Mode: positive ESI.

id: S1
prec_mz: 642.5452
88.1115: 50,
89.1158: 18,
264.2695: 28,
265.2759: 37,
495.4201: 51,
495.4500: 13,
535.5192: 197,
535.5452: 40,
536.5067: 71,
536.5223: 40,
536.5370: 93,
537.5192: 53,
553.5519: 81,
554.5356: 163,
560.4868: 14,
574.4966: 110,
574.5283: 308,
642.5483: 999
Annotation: Reads as inorganic or metal-containing ion. (p = 0.65). Eluted at 7.1 min.

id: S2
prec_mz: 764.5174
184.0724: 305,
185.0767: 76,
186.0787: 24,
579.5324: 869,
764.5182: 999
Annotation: A weak lead: PE 36:3, C41H76NO8P, [M+Na]+. This ion alone may not settle the call. (p = 0.62). Eluted at 7.4 min.

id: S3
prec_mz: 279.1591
121.0286: 41 (C7H5O2+ (loss of C9H18O2)),
149.0233: 999 (C8H5O3+ (loss of C8H18O)),
205.0858: 130 (C12H13O3+ (loss of C4H10O)),
279.1593: 102 (C16H23O4+ (precursor))
Annotation: Likely formula C16H22O4 ([M+H]+, ion C16H23O4+). Class: Benzene and substituted derivatives. (p = 0.89). Eluted at 6.9 min.
Structure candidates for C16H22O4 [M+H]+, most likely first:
- 38% Dibutyl phthalate, CCCCOC(=O)c1ccccc1C(=O)OCCCC
- 8% Diisobutyl phthalate, CC(C)COC(=O)c1ccccc1C(=O)OCC(C)C
- 6% Octyl hydrogen phthalate, CCCCCCCCOC(=O)c1ccccc1C(=O)O
- 4% Butyl isobutyl phthalate, CCCCOC(=O)c1ccccc1C(=O)OCC(C)C
- 44% other

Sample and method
Source: Mus musculus
Sample: run type: standard; material: lipid standards; strain: C57BL/6
Study: Metabolomics Workbench ST000676 - GNPS - Effect of high fat diet and streptozotocin treatment on neuropathy
Tags: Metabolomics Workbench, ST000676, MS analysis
